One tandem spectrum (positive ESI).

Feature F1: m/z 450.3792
81.0701/8 = C6H9+ | 83.0492/11 = C5H7O+ | 87.0443/59 = C4H7O2+ | 89.0598/20 | 93.0701/8 = C7H9+ | 95.0857/11 = C7H11+ | 103.0389/28 = C4H7O3+ | 103.0755/8 = C5H11O2+ | 107.0856/13 = C8H11+ | 109.1012/14 = C8H13+ | 121.1012/8 = C9H13+ | 127.1119/49 = C8H15O+ | 135.1170/11 = C10H15+ | 143.0700/15 = C7H11O3+ | 149.0236/7 | 163.0966/90 = C7H15O4+ | 191.0914/32 = C8H15O5+ | 209.1022/100 = C8H17O6+ | 277.2168/20 | 309.2420/11 | 354.2997/7 = C21H40NO3+ loss of C3H12O3 | 450.3792/11 = precursor
Call: Best ion formula, uncertain: C24H52NO6+. This scan alone may not settle the call. Estimated probability 0.75. Observed at 11.0 min.

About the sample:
Source given for the study: Ocean Environmental Samples
Acquired on: Q Exactive
Study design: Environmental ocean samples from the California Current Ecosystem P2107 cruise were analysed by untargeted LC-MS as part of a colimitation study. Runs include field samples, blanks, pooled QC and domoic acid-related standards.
Method: Q Exactive
Study: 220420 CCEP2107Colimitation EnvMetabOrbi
Keywords: Ocean
Accession: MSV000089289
